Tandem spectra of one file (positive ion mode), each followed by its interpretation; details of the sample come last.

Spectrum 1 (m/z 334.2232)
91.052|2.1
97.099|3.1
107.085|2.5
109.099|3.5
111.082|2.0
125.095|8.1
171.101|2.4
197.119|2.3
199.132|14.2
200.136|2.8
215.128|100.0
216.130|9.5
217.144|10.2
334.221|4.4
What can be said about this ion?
Formula candidates: C16H32NO6+, score 0.63. Under C16H32NO6+: assigned ions: 217.144 C11H21O4+, 215.128 C11H19O4+, 199.132 C11H19O3+, 125.095 C8H13O+. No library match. Elutes at 231 s.

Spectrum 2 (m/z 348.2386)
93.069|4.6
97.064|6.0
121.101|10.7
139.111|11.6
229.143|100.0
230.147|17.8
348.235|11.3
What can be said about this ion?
Fragments: 229.143 C12H21O4+, 139.111 C9H15O+. Tentative composition C17H34NO6+. Estimated probability 0.67. Elutes at 254 s.

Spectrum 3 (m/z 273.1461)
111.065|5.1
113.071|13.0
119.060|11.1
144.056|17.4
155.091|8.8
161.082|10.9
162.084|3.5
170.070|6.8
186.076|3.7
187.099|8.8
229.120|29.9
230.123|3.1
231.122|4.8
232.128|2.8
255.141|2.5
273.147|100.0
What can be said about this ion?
Main product ions: 229.120 C11H13N6+, 144.056 C8H6N3+, 113.071 C5H9N2O+. Likely 6-morpholin-4-yl-2-N-phenyl-1,3,5-triazine-2,4-diamine, Nc1nc(Nc2ccccc2)nc(N2CCOCC2)n1 (C13H16N6O, [M+H]+). Class: Triazines. Estimated probability 0.74. Elutes at 256 s.
Candidates for C13H16N6O [M+H]+, with the chance of each: 6-morpholin-4-yl-2-N-phenyl-1,3,5-triazine-2,4-diamine, Nc1nc(Nc2ccccc2)nc(N2CCOCC2)n1 (0.74) | none of these (0.26)

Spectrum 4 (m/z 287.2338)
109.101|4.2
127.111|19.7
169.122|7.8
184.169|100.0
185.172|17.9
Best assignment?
Fragments: 184.169 C11H22NO+, 169.122 C10H17O2+, 127.111 C8H15O+, 109.101 C8H13+. Likely carboxymethyl-dimethyl-[3-(octanoylamino)propyl]azanium, CCCCCCCC(=O)NCCC[N+](C)(C)CC(=O)[O-] (C15H30N2O3, [M+H]+). Estimated probability 0.82. Elutes at 273 s.
Candidates for C15H30N2O3 [M+H]+, with the chance of each: carboxymethyl-dimethyl-[3-(octanoylamino)propyl]azanium, CCCCCCCC(=O)NCCC[N+](C)(C)CC(=O)[O-] (0.82) | none of these (0.18)

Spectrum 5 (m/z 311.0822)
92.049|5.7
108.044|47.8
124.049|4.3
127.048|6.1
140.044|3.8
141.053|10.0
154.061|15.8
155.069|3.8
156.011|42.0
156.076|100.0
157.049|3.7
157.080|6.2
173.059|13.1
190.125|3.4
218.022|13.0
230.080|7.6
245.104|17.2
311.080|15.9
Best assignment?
Main product ions: 245.104 C12H13N4O2+, 156.076 C6H10N3O2+, 156.011 C6H6NO2S+, 154.061 C6H8N3O2+, 108.044 C6H6NO+, 92.049 C6H6N+. Likely Sulfadimethoxine, COc1cc(NS(=O)(=O)c2ccc(N)cc2)nc(OC)n1 (C12H14N4O4S, [M+H]+). Estimated probability 0.78. Elutes at 290 s.
Candidates for C12H14N4O4S [M+H]+, with the chance of each: Sulfadimethoxine, COc1cc(NS(=O)(=O)c2ccc(N)cc2)nc(OC)n1 (0.78) | sulphamoprine, COc1cc(OC)nc(NS(=O)(=O)c2ccc(N)cc2)n1 (0.09) | Sulfadoxine, COc1ncnc(NS(=O)(=O)c2ccc(N)cc2)c1OC (0.05) | none of these (0.08)

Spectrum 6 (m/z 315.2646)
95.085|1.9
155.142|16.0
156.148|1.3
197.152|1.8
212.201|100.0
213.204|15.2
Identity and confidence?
Fragment formulas: 212.201 C13H26NO+, 155.142 C10H19O+. [M+H]+ of C17H34N2O3; best candidate, uncertain: 2-[3-(decanoylamino)propyl-dimethylazaniumyl]acetate, CCCCCCCCCC(=O)NCCC[N+](C)(C)CC(=O)[O-]. Estimated probability 0.54. Elutes at 329 s.
Candidates for C17H34N2O3 [M+H]+, with the chance of each: 2-[3-(decanoylamino)propyl-dimethylazaniumyl]acetate, CCCCCCCCCC(=O)NCCC[N+](C)(C)CC(=O)[O-] (0.54) | none of these (0.46)

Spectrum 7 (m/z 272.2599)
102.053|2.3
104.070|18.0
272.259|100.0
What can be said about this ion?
Peaks explained: 104.070 C4H10NO2+, 102.053 C4H8NO2+. Composition C16H34NO2+; not identified further. Estimated probability 1.00. Elutes at 396 s.
Candidates for C16H33NO2 [M+H]+, with the chance of each: 2-(Dodecyldimethylammonio)acetate, CCCCCCCCCCCC[N+](C)(C)CC(=O)[O-] (0.30) | none of these (0.70)

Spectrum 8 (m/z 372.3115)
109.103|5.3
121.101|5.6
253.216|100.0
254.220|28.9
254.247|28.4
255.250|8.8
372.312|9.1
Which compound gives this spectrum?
Peaks explained: 254.247 C16H32NO+, 253.216 C16H29O2+, 121.101 C9H13+. Tentative composition C21H42NO4+. Estimated probability 0.64. Elutes at 417 s.
Candidates for C21H42NO4 [M]+, with the chance of each: CCCCCCCCCCCC(CC(=O)OCC[N+](C)(C)C)OC(C)=O (in silico) (0.11) | none of these (0.89)

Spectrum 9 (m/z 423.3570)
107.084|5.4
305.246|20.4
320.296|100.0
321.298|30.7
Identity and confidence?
Ion C25H47N2O3+, likely [M+H]+ of C25H46N2O3; structure open. Estimated probability 0.86. Elutes at 453 s.
Candidates for C25H46N2O3 [M+H]+, with the chance of each: CCCCCC=CCC=CCCCCCCCC(=O)NCCC[N+](C)(C)CC(=O)[O-] (0.44) | none of these (0.56)

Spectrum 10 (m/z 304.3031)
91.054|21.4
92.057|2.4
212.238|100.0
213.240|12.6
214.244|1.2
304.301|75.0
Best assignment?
Assigned ions: 212.238 C14H30N+, 91.054 C7H7+. Tentative composition C21H38N+. Estimated probability 0.79. Elutes at 460 s.

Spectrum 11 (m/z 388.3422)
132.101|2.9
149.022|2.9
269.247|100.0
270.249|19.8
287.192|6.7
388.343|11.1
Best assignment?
Ion C22H46NO4+, likely [M]+ of C22H46NO4; structure open. Estimated probability 0.76. Elutes at 462 s.
Candidates for C22H46NO4 [M]+, with the chance of each: CCCCCCCCCCCCCCC(=O)OCC[N+](C)(CCO)CCO (in silico) (0.14) | CCCCCCCCCCCCCC(=O)OCCC[N+](C)(C)CC(O)CO (in silico) (0.03) | CCCCCCCCCCCCCC(=O)OCCC[N+](C)(CCO)CCO (in silico) (0.03) | none of these (0.80)

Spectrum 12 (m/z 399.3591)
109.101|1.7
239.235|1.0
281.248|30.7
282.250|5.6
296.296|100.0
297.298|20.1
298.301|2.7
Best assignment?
Peaks explained: 296.296 C19H38NO+, 281.248 C18H33O2+. Likely pendecamaine, CCCCCCCCCCCCCCCC(=O)NCCC[N+](C)(C)CC(=O)[O-] or a close isomer (C23H46N2O3, [M+H]+). Class: Carboxylic acids and derivatives. Estimated probability 0.79. Elutes at 468 s.
Candidates for C23H46N2O3 [M+H]+, with the chance of each: pendecamaine, CCCCCCCCCCCCCCCC(=O)NCCC[N+](C)(C)CC(=O)[O-] (0.79) | none of these (0.21)

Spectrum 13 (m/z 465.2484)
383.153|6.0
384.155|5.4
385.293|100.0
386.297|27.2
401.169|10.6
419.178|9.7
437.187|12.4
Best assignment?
Mass differences fit SO3 to 385.293. Tentatively CCCCCCCCCCCCOCCOCCOCCOCCOS(=O)(=O)O or a related isomer (C20H42O8S, [M+Na]+). Estimated probability 0.66. Elutes at 484 s.
Candidates for C20H42O8S [M+Na]+, with the chance of each: CCCCCCCCCCCCOCCOCCOCCOCCOS(=O)(=O)O (0.66) | none of these (0.34)

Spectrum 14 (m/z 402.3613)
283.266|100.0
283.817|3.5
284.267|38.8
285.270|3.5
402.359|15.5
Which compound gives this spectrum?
Tentative composition C23H48NO4+. Estimated probability 0.63. Elutes at 485 s.
Candidates for C23H48NO4 [M]+, with the chance of each: 2-hexadecanoyloxyethyl-bis(2-hydroxyethyl)-methylazanium, CCCCCCCCCCCCCCCC(=O)OCC[N+](C)(CCO)CCO (0.47) | none of these (0.53)

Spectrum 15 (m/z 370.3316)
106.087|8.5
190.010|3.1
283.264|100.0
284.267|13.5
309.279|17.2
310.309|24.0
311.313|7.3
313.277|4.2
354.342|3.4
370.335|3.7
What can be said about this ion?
Mass differences fit C2H4O2 to 310.309. Fragments: 310.309 C20H40NO+, 309.279 C20H37O2+, 283.264 C18H35O2+. Ion C22H44NO3+, likely [M+H]+ of C22H43NO3; structure open. Estimated probability 0.72. Elutes at 495 s.
Candidates for C22H43NO3 [M+H]+, with the chance of each: 2-(octadecanoylamino)ethyl acetate, CCCCCCCCCCCCCCCCCC(=O)NCCOC(C)=O (0.07) | none of these (0.93)

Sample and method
Species named by the depositors: Homo sapiens
MS platform: maXis
Sample: health: no asthma; material: child mattress dust
Title: Mattress Dust
